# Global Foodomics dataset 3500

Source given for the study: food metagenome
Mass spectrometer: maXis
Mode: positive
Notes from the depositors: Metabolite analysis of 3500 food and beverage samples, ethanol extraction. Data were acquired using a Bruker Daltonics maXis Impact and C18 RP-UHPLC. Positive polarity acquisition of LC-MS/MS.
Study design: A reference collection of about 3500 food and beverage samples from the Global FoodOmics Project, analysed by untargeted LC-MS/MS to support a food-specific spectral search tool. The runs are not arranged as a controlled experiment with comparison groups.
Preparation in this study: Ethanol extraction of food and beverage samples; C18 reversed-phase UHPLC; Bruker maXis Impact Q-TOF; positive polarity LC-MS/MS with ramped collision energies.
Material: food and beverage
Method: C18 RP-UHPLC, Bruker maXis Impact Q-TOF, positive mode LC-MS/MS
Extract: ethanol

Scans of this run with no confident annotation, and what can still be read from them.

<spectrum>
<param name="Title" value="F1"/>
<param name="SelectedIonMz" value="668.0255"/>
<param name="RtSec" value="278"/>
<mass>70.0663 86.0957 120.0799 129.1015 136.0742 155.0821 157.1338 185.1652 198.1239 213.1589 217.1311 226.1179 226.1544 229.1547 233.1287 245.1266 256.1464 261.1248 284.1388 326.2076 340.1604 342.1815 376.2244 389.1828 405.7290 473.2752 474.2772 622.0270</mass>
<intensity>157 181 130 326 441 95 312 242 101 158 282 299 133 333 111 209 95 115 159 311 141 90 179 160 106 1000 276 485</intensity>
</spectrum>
Small ions: 120.0799 C8H10N+, 86.0957 C5H12N+. Often a marker: 86.0957 (leucine or isoleucine immonium); isomers are possible.

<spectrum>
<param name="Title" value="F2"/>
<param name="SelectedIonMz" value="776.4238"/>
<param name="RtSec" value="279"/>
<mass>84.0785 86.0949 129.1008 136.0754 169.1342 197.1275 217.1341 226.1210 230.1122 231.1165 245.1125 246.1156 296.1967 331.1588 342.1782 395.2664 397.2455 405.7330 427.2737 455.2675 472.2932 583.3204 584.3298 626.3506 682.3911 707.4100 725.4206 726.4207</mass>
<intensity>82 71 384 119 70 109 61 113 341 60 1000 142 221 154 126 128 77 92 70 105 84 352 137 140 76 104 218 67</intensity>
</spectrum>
Small ions: 136.0754 C8H10NO+.

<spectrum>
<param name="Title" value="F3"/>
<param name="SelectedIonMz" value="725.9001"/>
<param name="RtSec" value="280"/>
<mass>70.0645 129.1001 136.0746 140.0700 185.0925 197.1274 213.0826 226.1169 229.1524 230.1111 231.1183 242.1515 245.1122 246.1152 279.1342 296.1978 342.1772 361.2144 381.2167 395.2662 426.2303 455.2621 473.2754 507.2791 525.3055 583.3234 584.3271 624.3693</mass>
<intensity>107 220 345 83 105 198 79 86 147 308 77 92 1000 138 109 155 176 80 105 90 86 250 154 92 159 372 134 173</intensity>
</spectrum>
Small ions: 140.0700 C7H10NO2+, 70.0645 C4H8N+.

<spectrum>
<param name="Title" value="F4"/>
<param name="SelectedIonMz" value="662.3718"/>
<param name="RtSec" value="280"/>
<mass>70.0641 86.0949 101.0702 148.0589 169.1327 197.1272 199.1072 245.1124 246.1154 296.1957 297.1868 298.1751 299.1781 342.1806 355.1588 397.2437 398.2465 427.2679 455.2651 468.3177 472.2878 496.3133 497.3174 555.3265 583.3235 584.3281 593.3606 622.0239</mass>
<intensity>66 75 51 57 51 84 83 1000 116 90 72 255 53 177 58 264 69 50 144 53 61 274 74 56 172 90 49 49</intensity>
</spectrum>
Small ions: 169.1327 C9H17N2O+, 101.0702 C4H9N2O+, 70.0641 C4H8N+.

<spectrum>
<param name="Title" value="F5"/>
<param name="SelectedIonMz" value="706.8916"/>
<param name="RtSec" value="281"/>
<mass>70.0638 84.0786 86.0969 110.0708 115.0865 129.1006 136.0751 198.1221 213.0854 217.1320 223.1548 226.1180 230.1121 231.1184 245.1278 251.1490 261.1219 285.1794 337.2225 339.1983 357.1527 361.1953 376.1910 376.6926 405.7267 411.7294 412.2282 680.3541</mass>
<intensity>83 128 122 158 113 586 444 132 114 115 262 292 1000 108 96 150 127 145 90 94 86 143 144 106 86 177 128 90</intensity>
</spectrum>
Small ions: 136.0751 C8H10NO+, 115.0865 C5H11N2O+, 110.0708 C5H8N3+. Often a marker: 136.0751 (tyrosine immonium), 110.0708 (histidine immonium); isomers are possible.

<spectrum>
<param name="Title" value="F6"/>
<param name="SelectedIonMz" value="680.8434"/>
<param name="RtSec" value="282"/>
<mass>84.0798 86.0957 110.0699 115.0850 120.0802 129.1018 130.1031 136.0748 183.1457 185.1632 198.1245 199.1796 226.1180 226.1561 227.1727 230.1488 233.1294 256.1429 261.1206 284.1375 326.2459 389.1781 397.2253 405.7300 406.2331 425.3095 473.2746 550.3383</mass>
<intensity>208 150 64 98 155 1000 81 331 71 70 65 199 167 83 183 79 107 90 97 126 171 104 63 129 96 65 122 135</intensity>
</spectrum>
Small ions: 136.0748 C8H10NO+, 120.0802 C8H10N+, 86.0957 C5H12N+, 84.0798 C5H10N+. Often a marker: 136.0748 (tyrosine immonium), 120.0802 (phenylalanine immonium), 84.0798 (lysine or pipecolate immonium); isomers are possible.

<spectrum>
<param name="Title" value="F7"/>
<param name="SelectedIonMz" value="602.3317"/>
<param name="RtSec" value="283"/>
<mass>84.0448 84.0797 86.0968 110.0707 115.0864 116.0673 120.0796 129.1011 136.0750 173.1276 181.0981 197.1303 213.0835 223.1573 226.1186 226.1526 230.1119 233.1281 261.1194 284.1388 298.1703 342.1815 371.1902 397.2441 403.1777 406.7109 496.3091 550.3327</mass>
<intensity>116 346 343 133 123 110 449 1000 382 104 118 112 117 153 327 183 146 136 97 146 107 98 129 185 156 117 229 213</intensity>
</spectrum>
Small ions: 173.1276 C8H17N2O2+, 136.0750 C8H10NO+, 120.0796 C8H10N+, 115.0864 C5H11N2O+, 110.0707 C5H8N3+, 84.0797 C5H10N+. Often a marker: 136.0750 (tyrosine immonium), 120.0796 (phenylalanine immonium), 84.0797 (lysine or pipecolate immonium); isomers are possible.

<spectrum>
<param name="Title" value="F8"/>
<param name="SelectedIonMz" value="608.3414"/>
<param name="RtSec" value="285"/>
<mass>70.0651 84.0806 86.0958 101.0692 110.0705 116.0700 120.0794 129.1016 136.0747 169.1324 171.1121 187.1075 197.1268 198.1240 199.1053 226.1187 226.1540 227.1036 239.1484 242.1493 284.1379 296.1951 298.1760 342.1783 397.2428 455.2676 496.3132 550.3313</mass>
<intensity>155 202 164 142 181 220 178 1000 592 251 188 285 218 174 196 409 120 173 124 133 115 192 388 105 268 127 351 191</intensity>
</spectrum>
Small ions: 171.1121 C8H15N2O2+, 169.1324 C9H17N2O+, 136.0747 C8H10NO+, 116.0700 C5H10NO2+, 110.0705 C5H8N3+, 86.0958 C5H12N+, 84.0806 C5H10N+, 70.0651 C4H8N+. Often a marker: 136.0747 (tyrosine immonium), 110.0705 (histidine immonium), 86.0958 (leucine or isoleucine immonium); isomers are possible.

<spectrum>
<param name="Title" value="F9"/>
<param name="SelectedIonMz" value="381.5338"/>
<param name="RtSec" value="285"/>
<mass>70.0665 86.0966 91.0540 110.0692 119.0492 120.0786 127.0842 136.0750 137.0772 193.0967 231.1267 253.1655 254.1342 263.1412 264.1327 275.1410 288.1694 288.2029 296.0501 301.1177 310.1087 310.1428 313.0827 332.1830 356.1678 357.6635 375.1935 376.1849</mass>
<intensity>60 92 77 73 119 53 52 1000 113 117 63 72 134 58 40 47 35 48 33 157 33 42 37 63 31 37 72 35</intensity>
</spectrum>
Small ions: 136.0750 C8H10NO+, 91.0540 C7H7+, 86.0966 C5H12N+. Often a marker: 136.0750 (tyrosine immonium); isomers are possible.

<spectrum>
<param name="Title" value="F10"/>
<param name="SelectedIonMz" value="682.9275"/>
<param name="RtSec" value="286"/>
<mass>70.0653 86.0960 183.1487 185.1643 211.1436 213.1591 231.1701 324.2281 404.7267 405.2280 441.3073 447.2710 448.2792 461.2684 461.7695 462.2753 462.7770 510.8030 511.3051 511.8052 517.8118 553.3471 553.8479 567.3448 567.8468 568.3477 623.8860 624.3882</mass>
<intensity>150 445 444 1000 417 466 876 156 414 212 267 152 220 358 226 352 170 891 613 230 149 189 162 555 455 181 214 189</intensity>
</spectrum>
Small ions: 86.0960 C5H12N+, 70.0653 C4H8N+. Often a marker: 86.0960 (leucine or isoleucine immonium), 70.0653 (proline immonium); isomers are possible.

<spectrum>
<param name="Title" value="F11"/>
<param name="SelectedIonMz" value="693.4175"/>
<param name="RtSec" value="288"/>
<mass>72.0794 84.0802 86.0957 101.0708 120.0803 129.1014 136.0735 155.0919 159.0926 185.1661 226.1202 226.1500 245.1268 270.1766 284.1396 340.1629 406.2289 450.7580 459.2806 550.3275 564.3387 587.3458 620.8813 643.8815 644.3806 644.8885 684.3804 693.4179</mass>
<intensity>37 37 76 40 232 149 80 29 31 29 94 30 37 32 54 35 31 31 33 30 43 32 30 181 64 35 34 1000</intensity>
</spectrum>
Small ions: 155.0919 C6H11N4O+, 120.0803 C8H10N+, 101.0708 C4H9N2O+, 86.0957 C5H12N+, 84.0802 C5H10N+. Often a marker: 120.0803 (phenylalanine immonium), 86.0957 (leucine or isoleucine immonium), 84.0802 (lysine or pipecolate immonium); isomers are possible.

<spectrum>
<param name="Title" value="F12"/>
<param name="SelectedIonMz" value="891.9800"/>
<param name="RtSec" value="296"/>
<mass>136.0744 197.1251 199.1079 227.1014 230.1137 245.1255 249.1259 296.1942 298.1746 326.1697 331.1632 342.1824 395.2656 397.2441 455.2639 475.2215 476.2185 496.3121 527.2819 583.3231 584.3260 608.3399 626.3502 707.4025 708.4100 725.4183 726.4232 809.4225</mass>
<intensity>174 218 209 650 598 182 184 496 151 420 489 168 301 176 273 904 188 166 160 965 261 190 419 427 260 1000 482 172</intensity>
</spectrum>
No annotation.

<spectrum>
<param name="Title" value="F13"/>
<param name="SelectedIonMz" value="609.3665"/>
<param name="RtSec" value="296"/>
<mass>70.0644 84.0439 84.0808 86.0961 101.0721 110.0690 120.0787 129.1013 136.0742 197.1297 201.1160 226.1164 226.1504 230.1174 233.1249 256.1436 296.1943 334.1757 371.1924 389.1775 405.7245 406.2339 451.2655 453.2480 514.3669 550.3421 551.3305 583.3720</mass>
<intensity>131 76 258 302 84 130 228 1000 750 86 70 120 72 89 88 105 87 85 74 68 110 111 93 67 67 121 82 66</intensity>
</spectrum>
Small ions: 86.0961 C5H12N+, 84.0808 C5H10N+, 84.0439 C4H6NO+, 70.0644 C4H8N+. Often a marker: 86.0961 (leucine or isoleucine immonium), 84.0808 (lysine or pipecolate immonium); isomers are possible.

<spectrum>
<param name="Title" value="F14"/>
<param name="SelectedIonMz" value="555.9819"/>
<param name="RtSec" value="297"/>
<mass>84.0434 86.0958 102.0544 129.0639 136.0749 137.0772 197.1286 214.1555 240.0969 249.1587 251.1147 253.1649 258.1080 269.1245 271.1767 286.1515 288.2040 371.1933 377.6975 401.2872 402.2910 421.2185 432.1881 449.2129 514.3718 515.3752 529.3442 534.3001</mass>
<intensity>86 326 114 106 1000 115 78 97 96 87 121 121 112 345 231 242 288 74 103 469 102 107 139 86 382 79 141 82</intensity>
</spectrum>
Small ions: 136.0749 C8H10NO+, 102.0544 C4H8NO2+, 86.0958 C5H12N+, 84.0434 C4H6NO+. Often a marker: 136.0749 (tyrosine immonium), 86.0958 (leucine or isoleucine immonium); isomers are possible.

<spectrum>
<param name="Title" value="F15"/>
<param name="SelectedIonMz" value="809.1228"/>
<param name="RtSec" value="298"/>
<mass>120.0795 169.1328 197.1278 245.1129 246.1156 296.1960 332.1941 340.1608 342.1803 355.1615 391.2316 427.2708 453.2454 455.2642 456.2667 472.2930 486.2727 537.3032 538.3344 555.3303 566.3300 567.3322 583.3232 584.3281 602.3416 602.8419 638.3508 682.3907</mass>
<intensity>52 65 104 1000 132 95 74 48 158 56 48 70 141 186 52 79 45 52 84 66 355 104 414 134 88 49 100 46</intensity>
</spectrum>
Small ions: 169.1328 C9H17N2O+, 120.0795 C8H10N+.
